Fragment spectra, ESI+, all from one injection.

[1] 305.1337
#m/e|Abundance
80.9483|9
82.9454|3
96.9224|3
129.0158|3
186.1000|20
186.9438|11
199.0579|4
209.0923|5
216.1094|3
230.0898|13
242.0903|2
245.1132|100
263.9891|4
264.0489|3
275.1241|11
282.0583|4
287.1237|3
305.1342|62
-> Neutral losses: CH2O to 275.1241, C2H4O2 to 245.1132. Tentative formulas, best first: C12H21N2O7+ (score 0.39, explains 54%). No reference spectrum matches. Retention 0.7 min.

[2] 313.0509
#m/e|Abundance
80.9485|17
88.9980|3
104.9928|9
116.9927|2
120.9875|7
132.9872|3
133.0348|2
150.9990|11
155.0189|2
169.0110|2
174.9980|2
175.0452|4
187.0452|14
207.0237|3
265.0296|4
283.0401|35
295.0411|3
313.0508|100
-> Neutral losses: CH2O to 283.0401, C6H10O5 to 150.9990. No confident formula. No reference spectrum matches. Retention 0.7 min.

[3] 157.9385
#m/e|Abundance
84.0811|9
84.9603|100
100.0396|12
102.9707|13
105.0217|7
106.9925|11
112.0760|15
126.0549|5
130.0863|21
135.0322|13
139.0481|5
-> Reads as inorganic or metal-containing ion. This scan alone may not settle the call. Confidence 0.78. Retention 0.7 min.

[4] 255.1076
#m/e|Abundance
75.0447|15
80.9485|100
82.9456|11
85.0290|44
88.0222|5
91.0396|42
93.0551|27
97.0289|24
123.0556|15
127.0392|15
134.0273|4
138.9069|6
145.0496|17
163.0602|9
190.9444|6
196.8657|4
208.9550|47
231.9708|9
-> Likely formula C9H18O8 ([M+H]+, ion C9H19O8+). Confidence 1.00. Retention 0.8 min.
Structure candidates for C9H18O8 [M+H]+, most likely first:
- 0.47 OCC(O)COC1OC(CO)C(O)C(O)C1O
- 0.29 2-(alpha-galactosyl)glycerol, OCC(CO)OC1OC(CO)C(O)C(O)C1O
- 0.04 OCC(CO)OC1(O)COC(CO)C(O)C1O
- 0.20 none of these
Peak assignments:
- m/z 75.0447 C3H7O2+
- m/z 85.0290 C4H5O2+
- m/z 91.0396 C3H7O3+
- m/z 93.0551 C3H9O3+
- m/z 97.0289 C5H5O2+
- m/z 127.0392 C6H7O3+
- m/z 145.0496 C6H9O4+
- m/z 163.0602 C6H11O5+

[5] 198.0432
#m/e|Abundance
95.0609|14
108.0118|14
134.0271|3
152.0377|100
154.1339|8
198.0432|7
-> Likely formula C5H11NO5S ([M+H]+, ion C5H12NO5S+). Class: Carboxylic acids and derivatives. Confidence 0.83. Retention 0.8 min.
Structure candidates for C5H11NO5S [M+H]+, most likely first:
- 0.49 Tauropine, CC(NCCS(=O)(=O)O)C(=O)O
- 0.51 none of these
Peak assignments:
- m/z 108.0118 C2H6NO2S+
- m/z 152.0377 C4H10NO3S+
- m/z 198.0432 C5H12NO5S+ (precursor)

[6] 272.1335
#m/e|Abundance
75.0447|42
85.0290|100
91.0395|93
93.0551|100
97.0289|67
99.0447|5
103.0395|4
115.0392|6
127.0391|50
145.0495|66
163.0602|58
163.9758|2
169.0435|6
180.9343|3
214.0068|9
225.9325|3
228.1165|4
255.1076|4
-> [M+NH4]+ of C9H18O8; a weak lead is 2-(alpha-galactosyl)glycerol, OCC(CO)OC1OC(CO)C(O)C(O)C1O or something close to it. Class: Glycerolipids. Confidence 0.60. Retention 0.8 min.
Structure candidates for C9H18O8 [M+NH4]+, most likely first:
- 0.60 2-(alpha-galactosyl)glycerol, OCC(CO)OC1OC(CO)C(O)C(O)C1O
- 0.19 OCC(O)COC1OC(CO)C(O)C(O)C1O
- 0.21 none of these
Peak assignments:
- m/z 75.0447 C3H7O2+
- m/z 85.0290 C4H5O2+
- m/z 91.0395 C3H7O3+
- m/z 93.0551 C3H9O3+
- m/z 97.0289 C5H5O2+
- m/z 99.0447 C5H7O2+
- m/z 103.0395 C4H7O3+
- m/z 115.0392 C5H7O3+
- m/z 127.0391 C6H7O3+
- m/z 145.0495 C6H9O4+
- m/z 163.0602 C6H11O5+

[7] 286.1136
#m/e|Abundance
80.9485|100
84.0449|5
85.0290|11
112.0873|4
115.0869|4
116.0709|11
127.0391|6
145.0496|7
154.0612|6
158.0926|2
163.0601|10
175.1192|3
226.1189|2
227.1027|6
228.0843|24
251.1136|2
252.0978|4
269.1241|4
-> The ion is C9H20NO9+. This scan alone may not settle the call. Some main peaks are unassigned, so the spectrum may be mixed. Retention 0.8 min.

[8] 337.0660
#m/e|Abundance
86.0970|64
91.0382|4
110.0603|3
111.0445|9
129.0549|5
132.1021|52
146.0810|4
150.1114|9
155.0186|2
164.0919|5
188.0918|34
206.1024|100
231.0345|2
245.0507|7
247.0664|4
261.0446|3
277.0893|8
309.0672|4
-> Small ions: 132.1021 C6H14NO2+, 129.0549 C6H9O3+, 111.0445 C6H7O2+, 86.0970 C5H12N+. No confident formula. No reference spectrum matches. Retention 0.8 min.

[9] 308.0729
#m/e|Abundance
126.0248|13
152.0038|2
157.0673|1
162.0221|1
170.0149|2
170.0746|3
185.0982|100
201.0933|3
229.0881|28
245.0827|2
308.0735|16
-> Tentative formulas, best first: C10H18N3O4S2+ (score 0.38, explains 100%). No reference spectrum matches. Retention 0.8 min.

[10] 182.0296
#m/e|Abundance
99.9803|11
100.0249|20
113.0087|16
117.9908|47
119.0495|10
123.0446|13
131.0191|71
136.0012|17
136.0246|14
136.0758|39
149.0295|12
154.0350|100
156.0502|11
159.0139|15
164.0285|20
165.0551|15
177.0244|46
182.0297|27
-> Neutral losses: CO to 154.0350, CH2O2 to 136.0246. No confident formula. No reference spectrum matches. Retention 0.9 min.

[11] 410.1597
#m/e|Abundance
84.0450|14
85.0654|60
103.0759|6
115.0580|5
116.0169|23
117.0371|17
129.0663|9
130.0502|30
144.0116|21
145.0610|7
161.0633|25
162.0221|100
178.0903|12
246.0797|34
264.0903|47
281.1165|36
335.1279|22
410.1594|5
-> Neutral losses: C2H5NO2 to 335.1279. Small ions: 145.0610 C5H9N2O3+, 130.0502 C5H8NO3+, 129.0663 C5H9N2O2+, 103.0759 C5H11O2+, 85.0654 C5H9O+, 84.0450 C4H6NO+. No confident formula. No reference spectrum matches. Retention 0.9 min.

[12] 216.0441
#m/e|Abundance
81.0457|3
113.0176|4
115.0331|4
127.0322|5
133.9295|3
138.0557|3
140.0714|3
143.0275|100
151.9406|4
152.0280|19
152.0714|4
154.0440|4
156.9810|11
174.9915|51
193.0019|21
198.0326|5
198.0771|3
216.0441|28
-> Ion formula probably C7H10N3O3S+. Confidence 0.57. Retention 0.9 min.
Peak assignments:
- m/z 127.0322 C5H7N2S+
- m/z 143.0275 C5H7N2OS+
- m/z 152.0280 C6H6N3S+
- m/z 216.0441 C7H10N3O3S+ (precursor)

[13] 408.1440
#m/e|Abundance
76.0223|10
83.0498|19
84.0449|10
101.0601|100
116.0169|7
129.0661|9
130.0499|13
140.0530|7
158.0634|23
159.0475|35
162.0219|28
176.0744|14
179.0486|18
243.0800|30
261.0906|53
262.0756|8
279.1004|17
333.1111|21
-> Small ions: 130.0499 C5H8NO3+, 129.0661 C5H9N2O2+, 101.0601 C5H9O2+, 84.0449 C4H6NO+, 83.0498 C5H7O+. Tentative formulas, best first: C15H26N3O8S+ (score 0.31, explains 90%). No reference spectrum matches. Retention 0.9 min.

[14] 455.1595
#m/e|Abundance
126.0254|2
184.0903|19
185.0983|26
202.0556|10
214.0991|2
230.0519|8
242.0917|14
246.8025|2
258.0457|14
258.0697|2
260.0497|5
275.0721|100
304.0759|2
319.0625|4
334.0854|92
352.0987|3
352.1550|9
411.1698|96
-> Neutral losses: CO2 to 411.1698. Tentative formulas, best first: C19H27N4O7S+ (score 0.12, explains 89%). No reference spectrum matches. Retention 1.1 min.

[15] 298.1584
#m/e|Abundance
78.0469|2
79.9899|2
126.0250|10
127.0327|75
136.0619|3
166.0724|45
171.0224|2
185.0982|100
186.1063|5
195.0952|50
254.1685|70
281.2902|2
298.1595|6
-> Ion formula probably C14H24N3O2S+. Class: Carboxylic acids and derivatives. Confidence 0.77. Retention 1.1 min.
Peak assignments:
- m/z 126.0250 C5H6N2S+•
- m/z 127.0327 C5H7N2S+
- m/z 186.1063 C8H16N3S+
- m/z 195.0952 C10H15N2S+
- m/z 254.1685 C13H24N3S+
- m/z 298.1595 C14H24N3O2S+ (precursor)

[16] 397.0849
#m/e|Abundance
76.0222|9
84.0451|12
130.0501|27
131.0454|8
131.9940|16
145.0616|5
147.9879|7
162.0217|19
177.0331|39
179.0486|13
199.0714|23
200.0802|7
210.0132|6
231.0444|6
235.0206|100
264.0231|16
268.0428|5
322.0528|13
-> Neutral losses: C2H5NO2 to 322.0528. Small ions: 145.0616 C5H9N2O3+, 130.0501 C5H8NO3+, 84.0451 C4H6NO+. Tentative formulas, best first: C12H21N4O7S2+ (score 0.33, explains 92%). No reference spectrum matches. Retention 1.2 min.

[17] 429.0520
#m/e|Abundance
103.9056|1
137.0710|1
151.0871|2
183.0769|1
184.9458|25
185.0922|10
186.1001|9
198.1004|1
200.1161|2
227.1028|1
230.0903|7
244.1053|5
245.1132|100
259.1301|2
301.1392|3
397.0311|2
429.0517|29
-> Tentative formulas, best first: C17H18ClN2O7S+ (score 0.16, explains 86%). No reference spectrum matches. Retention 1.3 min.

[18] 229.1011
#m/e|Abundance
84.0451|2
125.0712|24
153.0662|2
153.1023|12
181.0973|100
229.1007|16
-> [M+H]+ of C10H16N2O2S; a weak lead is cyclo(methionylpropyl), CSCCC1NC(=O)C2CCCN2C1=O or something close to it. Confidence 0.60. Retention 2.9 min.
Structure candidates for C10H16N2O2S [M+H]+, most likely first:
- 0.60 cyclo(methionylpropyl), CSCCC1NC(=O)C2CCCN2C1=O
- 0.40 none of these
Peak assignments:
- m/z 125.0712 C6H9N2O+
- m/z 153.1023 C8H13N2O+
- m/z 181.0973 C9H13N2O2+
- m/z 229.1007 C10H17N2O2S+ (precursor)

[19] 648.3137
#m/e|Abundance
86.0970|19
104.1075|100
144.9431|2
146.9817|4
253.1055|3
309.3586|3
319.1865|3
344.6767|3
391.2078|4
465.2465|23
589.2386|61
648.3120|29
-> Likely formula C28H52NO12P ([M+Na]+, ion C28H52NNaO12P+). Confidence 0.79. Retention 3.0 min.
Peak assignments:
- m/z 86.0970 C5H12N+
- m/z 104.1075 C5H14NO+
- m/z 146.9817 C2H5NaO4P+
- m/z 589.2386 C25H43NaO12P+
- m/z 648.3120 C28H52NNaO12P+ (precursor)

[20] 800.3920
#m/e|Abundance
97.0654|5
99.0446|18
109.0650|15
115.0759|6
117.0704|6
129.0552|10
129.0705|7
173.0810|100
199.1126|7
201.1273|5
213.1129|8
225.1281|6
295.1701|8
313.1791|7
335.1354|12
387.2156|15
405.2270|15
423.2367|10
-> Small ions: 129.0705 C10H9+, 129.0552 C6H9O3+, 117.0704 C9H9+, 115.0759 C6H11O2+, 109.0650 C7H9O+, 99.0446 C5H7O2+, 97.0654 C6H9O+. No confident formula. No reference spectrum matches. Retention 3.1 min.

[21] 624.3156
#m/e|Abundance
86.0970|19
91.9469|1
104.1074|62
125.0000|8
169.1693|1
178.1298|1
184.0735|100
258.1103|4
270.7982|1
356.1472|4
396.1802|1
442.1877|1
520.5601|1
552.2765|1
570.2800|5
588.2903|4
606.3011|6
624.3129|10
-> Ion formula probably C28H51NO12P+. Confidence 0.67. Retention 3.1 min.
Peak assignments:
- m/z 86.0970 C5H12N+
- m/z 104.1074 C5H14NO+
- m/z 125.0000 C2H6O4P+
- m/z 184.0735 C5H15NO4P+
- m/z 624.3129 C28H51NO12P+ (precursor)

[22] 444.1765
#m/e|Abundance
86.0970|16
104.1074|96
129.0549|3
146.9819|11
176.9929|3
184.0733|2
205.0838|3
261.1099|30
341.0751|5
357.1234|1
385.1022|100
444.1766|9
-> Small ions: 104.1074 C5H14NO+, 86.0970 C5H12N+. No confident formula. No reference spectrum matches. Retention 3.1 min.

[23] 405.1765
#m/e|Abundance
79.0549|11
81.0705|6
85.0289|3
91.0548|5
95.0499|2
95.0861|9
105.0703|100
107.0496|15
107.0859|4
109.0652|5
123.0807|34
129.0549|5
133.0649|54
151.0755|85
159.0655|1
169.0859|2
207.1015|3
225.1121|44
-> Tentative formulas, best first: C18H29O10+ (score 0.60, explains 100%); C19H25N4O6+ (score 0.31, explains 100%); C19H33O5S2+ (score 0.09, explains 100%). If right, neutral C18H28O10, [M+H]+. If C18H29O10+: assigned ions: 225.1121 C12H17O4+, 151.0755 C9H11O2+, 133.0649 C9H9O+, 129.0549 C6H9O3+, 123.0807 C8H11O+, 109.0652 C7H9O+, 107.0859 C8H11+, 107.0496 C7H7O+, 105.0703 C8H9+, 95.0861 C7H11+, 91.0548 C7H7+, 81.0705 C6H9+, 79.0549 C6H7+. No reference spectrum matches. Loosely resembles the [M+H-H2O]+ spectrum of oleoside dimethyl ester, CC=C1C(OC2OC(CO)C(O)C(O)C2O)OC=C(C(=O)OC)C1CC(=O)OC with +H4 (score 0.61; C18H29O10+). Retention 3.1 min.

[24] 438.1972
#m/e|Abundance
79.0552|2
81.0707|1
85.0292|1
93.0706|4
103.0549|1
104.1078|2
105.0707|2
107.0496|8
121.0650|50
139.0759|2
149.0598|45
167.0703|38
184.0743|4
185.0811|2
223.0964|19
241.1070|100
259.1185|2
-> Likely formula C18H28O11 ([M+NH4]+, ion C18H32NO11+). Confidence 0.77. Retention 3.2 min.
Peak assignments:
- m/z 107.0496 C7H7O+
- m/z 121.0650 C8H9O+
- m/z 149.0598 C9H9O2+
- m/z 167.0703 C9H11O3+
- m/z 223.0964 C12H15O4+
- m/z 241.1070 C12H17O5+

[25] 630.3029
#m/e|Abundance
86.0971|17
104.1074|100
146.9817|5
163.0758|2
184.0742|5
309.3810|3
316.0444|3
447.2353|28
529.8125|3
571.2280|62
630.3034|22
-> Likely formula C28H50NO11P ([M+Na]+, ion C28H50NNaO11P+). Confidence 0.82. Retention 3.3 min.
Structure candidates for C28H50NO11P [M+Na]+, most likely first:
- 0.09 2-(prostaglandin G2)-glycero-3-phosphocholine, CCCCCC(C=CC1C2CC(OO2)C1CC=CCCCC(=O)OC(CO)COP(=O)([O-])OCC[N+](C)(C)C)OO
- 0.03 CCCCCC(O)C=CC1C(O)CC(O)C1CC=CCC(=O)OC(COC(C)=O)COP(=O)([O-])OCC[N+](C)(C)C
- 0.88 none of these
Peak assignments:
- m/z 86.0971 C5H12N+
- m/z 104.1074 C5H14NO+
- m/z 146.9817 C2H5NaO4P+
- m/z 571.2280 C25H41NaO11P+
- m/z 630.3034 C28H50NNaO11P+ (precursor)

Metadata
Sample origin: Stachytarpheta cayennensis
Acquired on: Q Exactive
Preparation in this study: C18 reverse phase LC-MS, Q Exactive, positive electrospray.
Latitude and longitude as deposited: 21.64 N, 158.07 W
Method: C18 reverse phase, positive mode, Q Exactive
Material: plant
Extract: methanol-water (4:1)
Title: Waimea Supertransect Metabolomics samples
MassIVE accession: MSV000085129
